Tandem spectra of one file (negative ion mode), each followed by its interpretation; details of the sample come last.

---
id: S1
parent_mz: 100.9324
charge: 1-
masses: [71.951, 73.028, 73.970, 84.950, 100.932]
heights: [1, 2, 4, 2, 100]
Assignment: Reads as inorganic or metal-containing ion. RT = 0.8 min Collision energy 30.

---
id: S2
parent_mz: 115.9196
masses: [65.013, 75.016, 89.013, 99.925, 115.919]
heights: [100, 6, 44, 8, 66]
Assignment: Reads as inorganic or metal-containing ion. This scan alone may not settle the call. RT = 0.8 min Collision energy 30.

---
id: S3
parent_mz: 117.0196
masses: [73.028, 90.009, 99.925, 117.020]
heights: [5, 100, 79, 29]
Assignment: Reads as inorganic or metal-containing ion. The spectrum may be mixed. RT = 0.8 min Collision energy 30.

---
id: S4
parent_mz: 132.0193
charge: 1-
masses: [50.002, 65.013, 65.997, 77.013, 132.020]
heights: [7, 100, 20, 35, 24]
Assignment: Tentative composition C6H2N3O-. RT = 0.8 min Collision energy 30.
Peaks:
132.020 C6H2N3O- (precursor)
77.013 C4HN2- (C2HNO lost)
65.997 C3NO- (C3H2N2 lost)
65.013 C3HN2- (C3HNO lost)
50.002 C3N- (C3H2N2O lost)

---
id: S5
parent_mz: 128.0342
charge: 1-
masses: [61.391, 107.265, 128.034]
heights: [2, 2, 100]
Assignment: Tentative composition C5H6NO3-. This scan alone may not settle the call. RT = 0.8 min Collision energy 30.

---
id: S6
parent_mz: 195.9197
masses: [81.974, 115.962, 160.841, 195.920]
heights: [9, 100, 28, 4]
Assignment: Reads as inorganic or metal-containing ion. RT = 0.8 min Collision energy 30.

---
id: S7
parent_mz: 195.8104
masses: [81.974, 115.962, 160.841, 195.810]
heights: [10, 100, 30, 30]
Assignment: Reads as inorganic or metal-containing ion. The spectrum may be mixed. RT = 0.8 min Collision energy 30.

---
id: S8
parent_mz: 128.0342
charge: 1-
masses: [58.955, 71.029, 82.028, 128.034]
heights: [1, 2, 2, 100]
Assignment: Tentative composition C5H6NO3-. RT = 0.9 min Collision energy 30.

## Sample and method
Species: Arabidopsis thaliana
Acquired on: Thermo Q Exactive HF hybrid Orbitrap
Method: HILIC amide, negative mode
Material: plant tissue
Study: Arabidopsis Nit1 knockout metabolomics
Repository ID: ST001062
